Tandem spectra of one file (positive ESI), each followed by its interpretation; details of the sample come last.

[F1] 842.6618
MAIN PEAKS (above 20% of base peak):
184.0728 [C5H15NO4P+]
OTHER PEAKS (below 20%):
842.6615 [precursor]
Annotation: C48H93NO8P+; most likely C48H92NO8P as [M+H]+. No structure assigned. Class: Glycerophospholipids. (p = 1.00).

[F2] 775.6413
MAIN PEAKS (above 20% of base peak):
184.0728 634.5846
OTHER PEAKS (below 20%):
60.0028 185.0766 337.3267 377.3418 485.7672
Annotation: Probably PC O-36:1, C44H88NO7P, as [M+H]+. The selected precursor is its M+1 isotope peak. (p = 0.87).

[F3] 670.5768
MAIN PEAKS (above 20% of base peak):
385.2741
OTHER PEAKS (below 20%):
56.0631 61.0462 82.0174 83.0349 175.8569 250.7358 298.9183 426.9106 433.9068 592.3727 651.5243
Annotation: Tentative composition C43H76NO4+.

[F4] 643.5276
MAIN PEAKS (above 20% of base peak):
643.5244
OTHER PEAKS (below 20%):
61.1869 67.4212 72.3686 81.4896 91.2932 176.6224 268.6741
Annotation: Composition C39H72NaO5+; not identified further. This ion alone may not settle the call.

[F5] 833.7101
MAIN PEAKS (above 20% of base peak):
184.0727 [C5H15NO4P+]
OTHER PEAKS (below 20%):
78.1055 105.1414 138.8405 400.6979
Annotation: Tentative composition C47H98N2O7P+. (p = 0.81).

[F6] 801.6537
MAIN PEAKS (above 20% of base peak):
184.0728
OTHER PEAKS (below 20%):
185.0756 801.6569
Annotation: Probably PC O-38:2, C46H90NO7P, as [M+H]+. The selected precursor is its M+1 isotope peak. (p = 0.80).

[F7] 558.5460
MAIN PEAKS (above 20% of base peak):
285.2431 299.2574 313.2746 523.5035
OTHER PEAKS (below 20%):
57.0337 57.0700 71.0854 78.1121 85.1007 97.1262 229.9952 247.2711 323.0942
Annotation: Tentative composition C34H72NO4+. This ion alone may not settle the call.

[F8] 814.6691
MAIN PEAKS (above 20% of base peak):
184.0727 [C5H15NO4P+]
OTHER PEAKS (below 20%):
99.0278 170.9863 185.0766 814.6649 [precursor]
Annotation: Tentative composition C47H93NO7P+. Class: Glycerophospholipids. (p = 0.80).

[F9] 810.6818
MAIN PEAKS (above 20% of base peak):
262.2516 [C18H32N+] 630.6153 [C42H80NO2+]
OTHER PEAKS (below 20%):
57.9053 57.9087 91.8869 96.9360 224.0701 [C14H10NO2+] 250.2522 [C17H32N+] 264.2680 [C18H34N+] 280.2636 [C18H34NO+] 497.5832 593.3656 612.6037 [C42H78NO+] 632.5662 634.6281 [C45H80N+] 763.1455 792.6696 [C48H90NO7+ loss of H2O]
Annotation: Probably HexCer 42:2;O2, C48H91NO8, as [M+H]+. (p = 0.88).

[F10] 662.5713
MAIN PEAKS (above 20% of base peak):
269.2266 [C20H29+] 341.3026 [C21H41O3+] 361.2725 [C23H37O3+]
OTHER PEAKS (below 20%):
171.8338
Annotation: C41H76NO5+; most likely C41H72O5 as [M+NH4]+. No structure assigned. Class: Glycerolipids. (p = 0.90).

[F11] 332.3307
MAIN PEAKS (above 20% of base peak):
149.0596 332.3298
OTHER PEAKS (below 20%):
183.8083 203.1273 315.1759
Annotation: Tentative composition C23H42N+.

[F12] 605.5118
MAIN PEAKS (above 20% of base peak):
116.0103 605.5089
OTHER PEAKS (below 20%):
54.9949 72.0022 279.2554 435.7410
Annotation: Composition C36H70NaO5+; not identified further. This ion alone may not settle the call.

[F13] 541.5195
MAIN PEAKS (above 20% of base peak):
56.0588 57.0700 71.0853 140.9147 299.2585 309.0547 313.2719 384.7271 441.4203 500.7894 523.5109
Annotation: Tentative composition C34H69O4+.

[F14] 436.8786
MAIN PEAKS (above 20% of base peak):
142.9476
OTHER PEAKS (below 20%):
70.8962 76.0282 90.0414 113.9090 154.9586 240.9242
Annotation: Likely salt cluster ion: C4H11O12P2Na2K2+. (p = 0.69).

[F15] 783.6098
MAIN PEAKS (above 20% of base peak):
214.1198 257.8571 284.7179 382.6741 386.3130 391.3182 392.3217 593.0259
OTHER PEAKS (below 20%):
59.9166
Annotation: Composition C45H85NO7P+; not identified further. The selected precursor is its M+1 isotope peak.

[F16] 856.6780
MAIN PEAKS (above 20% of base peak):
184.0728 [C5H15NO4P+]
OTHER PEAKS (below 20%):
108.8998 149.0441 [C5H9O5+] 501.2816 [C25H44NO7P+•] 542.1635 608.0011 645.0684 794.1417
Annotation: Tentative composition C49H95NO8P+. Class: Glycerophospholipids. (p = 0.80).

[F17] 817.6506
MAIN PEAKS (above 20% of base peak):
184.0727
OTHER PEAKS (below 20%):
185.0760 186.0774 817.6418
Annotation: Lipid PC 38:1 (C46H90NO8P, [M+H]+); chains and positions are not fixed. The selected precursor is its M+1 isotope peak. (p = 0.93).

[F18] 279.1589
MAIN PEAKS (above 20% of base peak):
57.0701 [C4H9+] 149.0229 [C8H5O3+]
OTHER PEAKS (below 20%):
167.0335 205.0845
Annotation: [M+H]+ of C16H22O4; a weak lead is Dibutyl phthalate, CCCCOC(=O)c1ccccc1C(=O)OCCCC or something close to it. Class: Benzene and substituted derivatives. (p = 0.55).
Structure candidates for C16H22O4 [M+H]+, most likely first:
  Dibutyl phthalate, CCCCOC(=O)c1ccccc1C(=O)OCCCC (0.55)
  Diisobutyl phthalate, CC(C)COC(=O)c1ccccc1C(=O)OCC(C)C (0.11)
  none of these (0.34)

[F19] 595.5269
MAIN PEAKS (above 20% of base peak):
115.9830 168.9457 181.9421 184.1678 268.2023 313.2726 [C19H37O3+] 339.2880 [C21H39O3+] 433.7769 577.5129
Annotation: C37H71O5+; most likely C37H70O5 as [M+H]+. No structure assigned. Class: Glycerolipids. (p = 0.75).

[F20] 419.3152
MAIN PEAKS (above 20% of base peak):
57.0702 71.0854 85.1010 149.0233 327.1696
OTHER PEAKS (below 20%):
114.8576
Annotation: Tentative formulas, best first: C26H43O4+, score 0.82. Top candidate: [M+H]+ of C26H42O4. If C26H43O4+: peaks explained: 149.0233 C8H5O3+, 85.1010 C6H13+, 71.0854 C5H11+, 57.0702 C4H9+.

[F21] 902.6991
MAIN PEAKS (above 20% of base peak):
184.0728 [C5H15NO4P+]
OTHER PEAKS (below 20%):
175.9417 257.7523 261.1760 433.9021 717.6481 [C43H90O5P+] 725.8671 752.1216 902.6936 [precursor]
Annotation: C54H97NO7P+; most likely C54H96NO7P as [M+H]+. No structure assigned. Class: Glycerophospholipids. (p = 0.80).

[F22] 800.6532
MAIN PEAKS (above 20% of base peak):
184.0728 [C5H15NO4P+]
OTHER PEAKS (below 20%):
659.5947 800.6512 [precursor]
Annotation: Probably PC O-38:2, C46H90NO7P, as [M+H]+. (p = 0.86).

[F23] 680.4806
MAIN PEAKS (above 20% of base peak):
551.3271 [C34H48O4P+] 565.5559 607.3919 [C38H56O4P+ loss of C4H11N] 663.4528 [C42H64O4P+ loss of NH3]
OTHER PEAKS (below 20%):
83.9797 204.1696 269.1285 [C14H22O3P+] 395.0553 477.3658 495.2639 [C30H40O4P+] 555.0552
Annotation: Tentative composition C42H67NO4P+. Class: Organic phosphoric acids and derivatives. (p = 0.65).
Structure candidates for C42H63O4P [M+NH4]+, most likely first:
  Tris(2,4-di-tert-butylphenyl)phosphate, CC(C)(C)c1ccc(OP(=O)(Oc2ccc(C(C)(C)C)cc2C(C)(C)C)Oc2ccc(C(C)(C)C)cc2C(C)(C)C)c(C(C)(C)C)c1 (0.30)
  none of these (0.70)

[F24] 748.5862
MAIN PEAKS (above 20% of base peak):
184.0728 [C5H15NO4P+]
OTHER PEAKS (below 20%):
607.5629 [C39H75O4+]
Annotation: Tentative composition C41H83NO8P+. Class: Glycerophospholipids. (p = 0.89).

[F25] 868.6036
MAIN PEAKS (above 20% of base peak):
184.0728 207.9972 [C3H8NNaO6P+]
OTHER PEAKS (below 20%):
372.9192 780.7299
Annotation: Tentative composition C46H88NNaO10P+. This ion alone may not settle the call. (p = 0.79).

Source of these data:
Organism or sample type: Homo sapiens
Acquired on: Thermo Q Exactive Orbitrap
Material: prostate cancer cells
Extract: butanol-methanol 1:1
Genotype: THEM6 overexpression
Strain: CWR22res
This injection: chromatography: Reversed phase; Acquity CSH C18 (100 x 2.1mm, 1.7um); condition: CWR22res_T6_OE
Dataset: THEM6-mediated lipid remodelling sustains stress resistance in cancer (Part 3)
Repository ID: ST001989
